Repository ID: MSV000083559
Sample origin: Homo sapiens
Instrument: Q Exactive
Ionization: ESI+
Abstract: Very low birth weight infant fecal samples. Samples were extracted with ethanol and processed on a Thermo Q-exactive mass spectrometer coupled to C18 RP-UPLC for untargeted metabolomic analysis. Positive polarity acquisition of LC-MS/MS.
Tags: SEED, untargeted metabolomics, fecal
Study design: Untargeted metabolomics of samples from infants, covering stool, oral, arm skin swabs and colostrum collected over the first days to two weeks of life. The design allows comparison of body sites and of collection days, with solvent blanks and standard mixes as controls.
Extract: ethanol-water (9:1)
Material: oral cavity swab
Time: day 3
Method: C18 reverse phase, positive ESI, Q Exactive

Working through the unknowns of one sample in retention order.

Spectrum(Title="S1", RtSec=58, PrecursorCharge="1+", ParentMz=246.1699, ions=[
    (69.070, 998, "C5H9+"),
    (97.065, 895, "C6H9O+"),
    (99.044, 2294, "C5H7O2+"),
    (115.076, 1396, "C6H11O2+"),
    (125.060, 1431, "C7H9O2+"),
    (127.075, 1196, "C7H11O2+"),
    (151.039, 913),
    (151.075, 1315, "C9H11O2+ loss of C3H13NO2"),
    (187.097, 10000, "C9H15O4+ loss of C3H9N"),
    (188.100, 1165),
    (199.064, 3816),
    (217.075, 6084),
    (227.059, 1377),
    (246.170, 4680, "C12H24NO4+ (precursor)")
])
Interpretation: C12H24NO4+; most likely C12H24NO4 as [M]+. No structure assigned. Confidence 0.77.
Chance of each structure for C12H24NO4 [M]+: 2-(6-carboxyhexanoyloxy)ethyl-trimethylazanium, C[N+](C)(C)CCOC(=O)CCCCCC(=O)O (in silico) 0.12 | something else 0.88

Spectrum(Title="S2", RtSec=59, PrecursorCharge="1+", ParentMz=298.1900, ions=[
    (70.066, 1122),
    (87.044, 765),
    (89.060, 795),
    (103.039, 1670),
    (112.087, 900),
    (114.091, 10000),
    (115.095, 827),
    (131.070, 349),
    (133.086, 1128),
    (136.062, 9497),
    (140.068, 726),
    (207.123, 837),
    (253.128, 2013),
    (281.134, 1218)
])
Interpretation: Fragments with one fitting formula: 89.060 C4H9O2+, 87.044 C4H7O2+, 70.066 C4H8N+.

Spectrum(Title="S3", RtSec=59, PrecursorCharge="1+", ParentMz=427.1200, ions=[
    (114.091, 5273),
    (123.044, 659, "C7H7O2+"),
    (137.060, 1853, "C8H9O2+"),
    (140.068, 4353),
    (149.060, 442, "C9H9O2+"),
    (151.039, 5713, "C8H7O3+"),
    (159.000, 348),
    (161.059, 369, "C10H9O2+"),
    (163.038, 457, "C9H7O3+"),
    (181.049, 415, "C9H9O4+"),
    (227.051, 409),
    (298.691, 348),
    (303.086, 7295),
    (427.119, 10000, "C17H24NaO11+ (precursor)")
])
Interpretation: Tentative composition C17H24NaO11+. This ion alone may not settle the call. Confidence 0.71.

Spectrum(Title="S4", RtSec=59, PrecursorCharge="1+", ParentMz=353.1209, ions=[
    (85.029, 383, "C4H5O2+"),
    (98.061, 208),
    (99.044, 255, "C5H7O2+"),
    (103.039, 286, "C4H7O3+"),
    (111.093, 189),
    (114.091, 353),
    (118.921, 215),
    (127.039, 826, "C6H7O3+"),
    (140.068, 276),
    (181.083, 432, "C8H14NaO3+"),
    (185.043, 268, "C6H10NaO5+"),
    (195.063, 280, "C8H12NaO4+"),
    (336.178, 216),
    (353.121, 10000, "C15H22NaO8+ (precursor)")
])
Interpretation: C15H22NaO8+; most likely C15H22O8 as [M+Na]+. No structure assigned. This scan alone may not settle the call. Confidence 0.90.

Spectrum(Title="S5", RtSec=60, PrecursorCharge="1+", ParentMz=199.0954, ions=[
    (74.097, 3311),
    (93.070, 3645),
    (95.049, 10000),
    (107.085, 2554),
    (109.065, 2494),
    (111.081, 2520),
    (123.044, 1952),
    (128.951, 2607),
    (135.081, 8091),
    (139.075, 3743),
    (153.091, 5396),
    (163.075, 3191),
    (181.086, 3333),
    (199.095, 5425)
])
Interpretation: Neutral losses: H2O to 181.086, CH2O2 to 153.091, C2H4O2 to 139.075, CH2O2 + H2O to 135.081. Fragments with one fitting formula: 107.085 C8H11+, 93.070 C7H9+.

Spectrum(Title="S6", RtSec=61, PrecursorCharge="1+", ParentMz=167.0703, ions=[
    (81.070, 1401, "C6H9+ loss of C3H2O3"),
    (84.960, 6333),
    (85.065, 1731, "C5H9O+ loss of C4H2O2"),
    (91.054, 1398, "C7H7+ loss of C2H4O3"),
    (93.070, 1941, "C7H9+ loss of C2H2O3"),
    (97.028, 1379, "C5H5O2+ loss of C4H6O"),
    (97.065, 1543, "C6H9O+ loss of C3H2O2"),
    (107.086, 2412),
    (109.065, 3083, "C7H9O+ loss of C2H2O2"),
    (121.065, 2898, "C8H9O+ loss of CH2O2"),
    (123.081, 1614),
    (125.060, 4702, "C7H9O2+ loss of C2H2O"),
    (149.060, 10000, "C9H9O2+ loss of H2O"),
    (167.070, 5620, "C9H11O3+ (precursor)")
])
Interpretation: C9H11O3+; most likely C9H10O3 as [M+H]+. No structure assigned. Confidence 0.83.
Chance of each structure for C9H10O3 [M+H]+: 3-phenyllactic acid, O=C(O)C(O)Cc1ccccc1 0.06 | 3-[5-(hydroxymethyl)furan-2-yl]-2-methylprop-2-enal, CC(C=O)=Cc1ccc(CO)o1 0.04 | something else 0.90

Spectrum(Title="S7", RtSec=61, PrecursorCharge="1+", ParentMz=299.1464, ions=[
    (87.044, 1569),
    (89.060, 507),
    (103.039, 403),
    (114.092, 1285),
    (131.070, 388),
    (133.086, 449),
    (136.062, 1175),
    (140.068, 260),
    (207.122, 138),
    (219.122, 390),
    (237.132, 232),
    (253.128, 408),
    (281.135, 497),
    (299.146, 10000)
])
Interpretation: Neutral losses: H2O to 281.135. Fragments with one fitting formula: 133.086 C6H13O3+, 103.039 C4H7O3+, 89.060 C4H9O2+, 87.044 C4H7O2+. Possible markers: 133.086 (polyethylene glycol unit), 89.060 (polyethylene glycol unit).

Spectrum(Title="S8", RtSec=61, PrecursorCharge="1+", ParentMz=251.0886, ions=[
    (59.050, 2073, "C3H7O+"),
    (71.050, 434, "C4H7O+"),
    (81.070, 1204, "C6H9+"),
    (83.049, 436, "C5H7O+"),
    (109.065, 1053, "C7H9O+"),
    (111.080, 386, "C7H11O+"),
    (137.059, 365, "C8H9O2+"),
    (139.039, 399, "C7H7O3+"),
    (155.070, 534, "C8H11O3+ loss of C3H5NaO2"),
    (186.055, 527),
    (197.117, 1266),
    (215.128, 803),
    (229.038, 480),
    (251.089, 10000, "C11H16NaO5+ (precursor)")
])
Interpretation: Tentative composition C11H16NaO5+. Confidence 0.61.

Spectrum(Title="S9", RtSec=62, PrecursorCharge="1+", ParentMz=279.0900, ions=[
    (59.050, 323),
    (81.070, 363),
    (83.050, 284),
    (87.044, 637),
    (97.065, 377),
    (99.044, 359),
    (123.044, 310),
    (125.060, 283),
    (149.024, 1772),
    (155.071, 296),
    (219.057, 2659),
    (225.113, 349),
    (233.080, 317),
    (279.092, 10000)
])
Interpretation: Fragments with one fitting formula: 155.071 C8H11O3+, 99.044 C5H7O2+, 87.044 C4H7O2+, 83.050 C5H7O+, 81.070 C6H9+, 59.050 C3H7O+.

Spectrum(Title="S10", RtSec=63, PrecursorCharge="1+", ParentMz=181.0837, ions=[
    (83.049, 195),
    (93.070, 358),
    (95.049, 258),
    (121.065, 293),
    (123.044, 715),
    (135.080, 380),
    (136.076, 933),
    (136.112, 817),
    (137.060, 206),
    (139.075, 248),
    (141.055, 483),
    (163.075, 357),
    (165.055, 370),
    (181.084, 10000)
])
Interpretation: Tentative composition C8H14NaO3+. This scan alone may not settle the call.

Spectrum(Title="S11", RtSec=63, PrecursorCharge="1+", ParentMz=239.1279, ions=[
    (59.050, 4644, "C3H7O+"),
    (73.029, 739, "C3H5O2+"),
    (89.060, 7788, "C4H9O2+"),
    (95.049, 779, "C6H7O+"),
    (105.034, 10000, "C7H5O+"),
    (133.086, 2935, "C6H13O3+"),
    (163.076, 8403, "C10H11O2+ loss of C3H8O2"),
    (164.079, 987),
    (175.075, 889, "C11H11O2+ loss of C2H8O2"),
    (179.070, 1412, "C10H11O3+ loss of C3H8O"),
    (193.086, 1016, "C11H13O3+ loss of C2H6O"),
    (195.122, 876),
    (221.080, 1273),
    (239.126, 1028, "C13H19O4+ (precursor)")
])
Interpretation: C13H19O4+; most likely C13H18O4 as [M+H]+. No structure assigned. Confidence 0.90.
Chance of each structure for C13H18O4 [M+H]+: 2-[2-(2-methoxyethoxy)ethoxy]-1-phenylethanone, COCCOCCOCC(=O)c1ccccc1 0.14 | 1-(2-hydroxypropoxy)propan-2-yl benzoate, CC(O)COCC(C)OC(=O)c1ccccc1 0.09 | something else 0.77

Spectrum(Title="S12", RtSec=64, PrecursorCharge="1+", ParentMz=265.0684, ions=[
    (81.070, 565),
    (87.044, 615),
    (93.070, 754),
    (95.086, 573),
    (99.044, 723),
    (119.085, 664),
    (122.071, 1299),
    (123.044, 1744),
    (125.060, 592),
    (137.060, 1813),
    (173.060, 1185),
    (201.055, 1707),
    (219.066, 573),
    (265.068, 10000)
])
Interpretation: Fragments with one fitting formula: 125.060 C7H9O2+, 95.086 C7H11+, 93.070 C7H9+, 87.044 C4H7O2+, 81.070 C6H9+.

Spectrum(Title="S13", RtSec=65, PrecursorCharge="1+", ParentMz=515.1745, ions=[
    (97.028, 652, "C5H5O2+"),
    (137.060, 2910, "C8H9O2+"),
    (140.068, 2654),
    (153.055, 2075, "C8H9O3+"),
    (157.051, 646, "C7H9O4+"),
    (167.034, 504, "C8H7O4+"),
    (172.853, 527),
    (193.083, 721, "C9H14NaO3+"),
    (317.084, 2170, "C11H18NaO9+"),
    (464.128, 573),
    (515.174, 10000, "C21H32NaO13+ (precursor)")
])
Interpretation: Tentative composition C21H32NaO13+. This scan alone may not settle the call. Confidence 0.63.

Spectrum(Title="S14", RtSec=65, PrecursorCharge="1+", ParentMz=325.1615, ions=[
    (52.051, 150),
    (81.070, 170, "C6H9+"),
    (87.044, 147, "C4H7O2+"),
    (111.080, 157, "C7H11O+"),
    (140.069, 174),
    (155.034, 164, "C7H7O4+"),
    (260.039, 160),
    (307.114, 261),
    (307.151, 360, "C15H24NaO5+ loss of H2O"),
    (325.162, 10000, "C15H26NaO6+ (precursor)")
])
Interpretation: Tentative composition C15H26NaO6+. This scan alone may not settle the call. Confidence 0.81.

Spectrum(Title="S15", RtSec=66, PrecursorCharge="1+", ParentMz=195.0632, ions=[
    (58.066, 2336),
    (89.060, 1509, "C4H9O2+"),
    (107.049, 1664, "C7H7O+ loss of CH5NaO3"),
    (107.086, 1477),
    (135.044, 10000, "C8H7O2+ loss of H5NaO2"),
    (135.081, 1762),
    (136.048, 1199),
    (138.066, 1192),
    (149.060, 1055),
    (149.096, 1827),
    (150.055, 1728),
    (178.050, 2328),
    (178.123, 992),
    (195.063, 9902, "C8H12NaO4+ (precursor)")
])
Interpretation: Tentative composition C8H12NaO4+. This scan alone may not settle the call. Confidence 0.77.
